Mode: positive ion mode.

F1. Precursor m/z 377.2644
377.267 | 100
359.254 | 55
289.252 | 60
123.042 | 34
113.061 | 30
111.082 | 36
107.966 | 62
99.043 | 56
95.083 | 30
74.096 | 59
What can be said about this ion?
Mass differences fit H2O to 359.254. Small ions: 113.061 C6H9O2+, 74.096 C4H12N+. No formula scored well. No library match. Retention 15.9 min.

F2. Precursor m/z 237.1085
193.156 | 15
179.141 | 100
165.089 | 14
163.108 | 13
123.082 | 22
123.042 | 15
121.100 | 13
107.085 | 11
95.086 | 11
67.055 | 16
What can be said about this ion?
Mass differences fit C2H2O3 to 163.108. Small ions: 95.086 C7H11+, 67.055 C5H7+. No formula scored well. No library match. Retention 16.0 min.

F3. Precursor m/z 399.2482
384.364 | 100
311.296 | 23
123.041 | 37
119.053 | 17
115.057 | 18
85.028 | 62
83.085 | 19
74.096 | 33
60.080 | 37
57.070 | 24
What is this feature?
Small ions: 83.085 C6H11+, 74.096 C4H12N+, 60.080 C3H10N+, 57.070 C4H9+. No formula scored well. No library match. Retention 16.1 min.

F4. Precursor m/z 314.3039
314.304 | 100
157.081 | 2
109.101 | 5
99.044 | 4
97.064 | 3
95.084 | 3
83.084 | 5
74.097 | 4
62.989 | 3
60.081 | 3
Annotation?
Small ions: 109.101 C8H13+, 74.097 C4H12N+, 60.081 C3H10N+. No formula scored well. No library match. Retention 16.4 min.

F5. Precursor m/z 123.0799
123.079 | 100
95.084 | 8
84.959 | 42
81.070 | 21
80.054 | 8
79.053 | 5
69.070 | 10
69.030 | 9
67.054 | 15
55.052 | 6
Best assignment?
Tentative composition C8H11O+. Retention 16.4 min.

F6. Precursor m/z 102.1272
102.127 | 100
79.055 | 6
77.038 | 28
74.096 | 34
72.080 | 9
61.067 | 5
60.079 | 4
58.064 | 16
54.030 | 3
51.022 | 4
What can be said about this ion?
Likely formula C6H15N ([M+H]+, ion C6H16N+). Class: Organonitrogen compounds. Confidence 0.87. Retention 16.7 min.
Annotated peaks: 102.127 precursor; 74.096 C4H12N+; 72.080 C4H10N+; 60.079 C3H10N+; 58.064 C3H8N+
Chance of each structure for C6H15N [M+H]+: 11% Triethylamine, CCN(CC)CC; 11% hexylamine, CCCCCCN; 5% 1,3-Dimethylbutylamine, CC(C)CC(C)N; 4% butan-2-yl-methanidyl-methylazanium, [CH2-][NH+](C)C(C)CC; 69% none of these

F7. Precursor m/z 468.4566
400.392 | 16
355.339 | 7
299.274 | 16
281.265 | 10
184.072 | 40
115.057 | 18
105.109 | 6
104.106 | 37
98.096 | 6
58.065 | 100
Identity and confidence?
Mass differences fit C5H8 to 400.392. Small ions: 104.106 C5H14NO+, 98.096 C6H12N+, 58.065 C3H8N+. Possible markers: 104.106 (choline). No formula scored well. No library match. Retention 16.8 min.

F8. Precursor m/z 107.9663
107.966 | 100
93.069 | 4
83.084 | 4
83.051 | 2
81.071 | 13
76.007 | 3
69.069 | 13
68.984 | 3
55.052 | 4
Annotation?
No formula scored well. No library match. Retention 17.1 min.

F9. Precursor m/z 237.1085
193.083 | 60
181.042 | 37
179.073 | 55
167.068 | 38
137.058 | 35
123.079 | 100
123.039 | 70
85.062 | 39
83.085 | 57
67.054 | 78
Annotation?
Tentative composition C11H18NaO4+. This spectrum alone may not be enough to confirm it. Confidence 0.55. Retention 17.2 min.
Annotated peaks: 193.083 C9H14NaO3+; 167.068 C7H12NaO3+; 137.058 C6H10NaO2+; 123.079 C8H11O+; 83.085 C6H11+; 67.054 C5H7+

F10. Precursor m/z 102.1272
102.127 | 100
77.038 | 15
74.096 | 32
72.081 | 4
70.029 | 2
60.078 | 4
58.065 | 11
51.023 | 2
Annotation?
Tentatively Triethylamine, CCN(CC)CC (C6H15N, [M+H]+). Class: Organonitrogen compounds. Confidence 0.61. Retention 17.2 min.
Annotated peaks: 102.127 precursor; 74.096 C4H12N+; 72.081 C4H10N+; 58.065 C3H8N+
Chance of each structure for C6H15N [M+H]+: 61% Triethylamine, CCN(CC)CC; 39% none of these

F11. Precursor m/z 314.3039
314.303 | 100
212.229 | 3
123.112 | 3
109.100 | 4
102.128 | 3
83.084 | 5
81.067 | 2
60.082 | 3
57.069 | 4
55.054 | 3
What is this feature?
Tentative composition C19H40NO2+. Retention 17.4 min.

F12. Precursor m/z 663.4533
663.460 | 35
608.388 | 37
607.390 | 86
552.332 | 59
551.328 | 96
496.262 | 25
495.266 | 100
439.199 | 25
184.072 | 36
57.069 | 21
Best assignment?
Mass differences fit C4H8 to 607.390. Small ions: 57.069 C4H9+. No formula scored well. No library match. Retention 17.9 min.

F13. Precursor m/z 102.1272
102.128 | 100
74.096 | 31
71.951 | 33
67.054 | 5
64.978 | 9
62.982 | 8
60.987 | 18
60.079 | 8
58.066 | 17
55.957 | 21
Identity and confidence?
Likely formula C6H15N ([M+H]+, ion C6H16N+). Retention 18.5 min.

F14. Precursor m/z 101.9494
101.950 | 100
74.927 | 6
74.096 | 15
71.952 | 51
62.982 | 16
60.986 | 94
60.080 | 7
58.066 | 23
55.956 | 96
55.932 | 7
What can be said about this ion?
Likely inorganic or metal-containing ion. Confidence 0.80. Retention 19.5 min.

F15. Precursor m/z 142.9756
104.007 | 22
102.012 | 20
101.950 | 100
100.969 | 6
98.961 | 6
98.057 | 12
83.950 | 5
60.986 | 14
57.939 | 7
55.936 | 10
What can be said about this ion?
Likely inorganic or metal-containing ion. Confidence 0.80. Retention 20.8 min.

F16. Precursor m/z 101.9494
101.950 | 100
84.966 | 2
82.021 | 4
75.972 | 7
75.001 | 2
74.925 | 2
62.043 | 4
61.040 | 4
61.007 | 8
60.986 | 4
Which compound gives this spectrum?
Likely inorganic or metal-containing ion. This scan alone may not settle the call. Confidence 0.64. Retention 21.8 min.

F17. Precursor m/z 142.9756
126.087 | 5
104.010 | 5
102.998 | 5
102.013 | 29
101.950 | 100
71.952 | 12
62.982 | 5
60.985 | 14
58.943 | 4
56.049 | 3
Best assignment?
Likely inorganic or metal-containing ion. Confidence 0.80. Retention 21.9 min.

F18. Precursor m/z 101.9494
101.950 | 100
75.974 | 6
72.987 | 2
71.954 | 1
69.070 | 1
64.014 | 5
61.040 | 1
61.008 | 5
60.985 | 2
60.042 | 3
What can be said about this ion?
Likely inorganic or metal-containing ion. This scan alone may not settle the call. Confidence 0.66. Retention 22.3 min.

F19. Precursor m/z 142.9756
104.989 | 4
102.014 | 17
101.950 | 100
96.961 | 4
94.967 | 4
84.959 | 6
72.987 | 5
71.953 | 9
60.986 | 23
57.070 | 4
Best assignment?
Likely inorganic or metal-containing ion. Confidence 0.80. Retention 22.4 min.

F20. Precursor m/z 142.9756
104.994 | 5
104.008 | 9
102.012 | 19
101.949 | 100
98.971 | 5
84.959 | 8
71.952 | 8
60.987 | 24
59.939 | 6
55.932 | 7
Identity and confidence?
Likely inorganic or metal-containing ion. Confidence 0.80. Retention 24.0 min.

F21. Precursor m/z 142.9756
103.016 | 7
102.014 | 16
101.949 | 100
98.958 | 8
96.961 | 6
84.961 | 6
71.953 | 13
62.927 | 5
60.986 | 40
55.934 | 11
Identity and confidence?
Likely inorganic or metal-containing ion. Confidence 0.80. Retention 24.6 min.

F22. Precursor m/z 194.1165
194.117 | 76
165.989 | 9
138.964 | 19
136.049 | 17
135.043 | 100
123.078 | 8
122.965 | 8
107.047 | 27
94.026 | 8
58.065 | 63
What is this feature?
Likely formula C11H15NO2 ([M+H]+, ion C11H16NO2+). Confidence 0.82. Retention 26.4 min.
Annotated peaks: 194.117 precursor; 135.043 C8H7O2+; 58.065 C3H8N+

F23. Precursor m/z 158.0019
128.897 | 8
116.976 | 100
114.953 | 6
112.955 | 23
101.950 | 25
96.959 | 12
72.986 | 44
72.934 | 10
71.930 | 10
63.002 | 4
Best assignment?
Likely inorganic or metal-containing ion. Confidence 0.80. Retention 26.6 min.

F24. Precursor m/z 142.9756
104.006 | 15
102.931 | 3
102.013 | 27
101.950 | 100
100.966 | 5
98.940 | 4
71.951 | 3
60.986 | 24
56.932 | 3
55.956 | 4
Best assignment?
Likely inorganic or metal-containing ion. Confidence 0.80. Retention 26.7 min.

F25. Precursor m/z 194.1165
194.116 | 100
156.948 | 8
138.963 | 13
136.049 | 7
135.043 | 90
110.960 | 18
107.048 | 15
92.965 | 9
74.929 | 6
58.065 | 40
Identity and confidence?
Likely formula C11H15NO2 ([M+H]+, ion C11H16NO2+). Confidence 0.89. Retention 27.0 min.
Annotated peaks: 194.116 precursor; 135.043 C8H7O2+; 107.048 C7H7O+; 58.065 C3H8N+

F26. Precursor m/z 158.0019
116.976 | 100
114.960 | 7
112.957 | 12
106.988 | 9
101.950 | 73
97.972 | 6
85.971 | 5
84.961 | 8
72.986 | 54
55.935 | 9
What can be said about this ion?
Likely inorganic or metal-containing ion. Confidence 0.80. Retention 27.6 min.

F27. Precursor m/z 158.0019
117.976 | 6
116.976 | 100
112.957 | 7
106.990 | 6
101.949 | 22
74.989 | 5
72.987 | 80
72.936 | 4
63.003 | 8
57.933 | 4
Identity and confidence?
Likely inorganic or metal-containing ion. Confidence 0.80. Retention 29.2 min.

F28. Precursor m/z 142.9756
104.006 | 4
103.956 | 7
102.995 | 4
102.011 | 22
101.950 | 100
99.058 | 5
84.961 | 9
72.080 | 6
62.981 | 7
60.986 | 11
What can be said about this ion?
Likely inorganic or metal-containing ion. Confidence 0.80. Retention 29.4 min.

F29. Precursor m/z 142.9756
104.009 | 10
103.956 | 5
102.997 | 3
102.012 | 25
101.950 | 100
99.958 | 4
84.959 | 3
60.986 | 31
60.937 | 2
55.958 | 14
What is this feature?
Likely inorganic or metal-containing ion. Confidence 0.80. Retention 30.5 min.

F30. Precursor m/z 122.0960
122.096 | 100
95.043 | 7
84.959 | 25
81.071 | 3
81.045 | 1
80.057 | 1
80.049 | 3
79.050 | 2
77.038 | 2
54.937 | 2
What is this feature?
Tentative composition C8H12N+. This scan alone may not settle the call. Retention 30.7 min.

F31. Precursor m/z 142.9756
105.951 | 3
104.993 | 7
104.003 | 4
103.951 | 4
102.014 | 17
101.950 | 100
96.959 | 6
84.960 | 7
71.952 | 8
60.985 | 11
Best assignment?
Likely inorganic or metal-containing ion. Confidence 0.80. Retention 31.5 min.

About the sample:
Species named by the depositors: Homo sapiens
Acquired on: 6545 Q-TOF LC/MS
Preparation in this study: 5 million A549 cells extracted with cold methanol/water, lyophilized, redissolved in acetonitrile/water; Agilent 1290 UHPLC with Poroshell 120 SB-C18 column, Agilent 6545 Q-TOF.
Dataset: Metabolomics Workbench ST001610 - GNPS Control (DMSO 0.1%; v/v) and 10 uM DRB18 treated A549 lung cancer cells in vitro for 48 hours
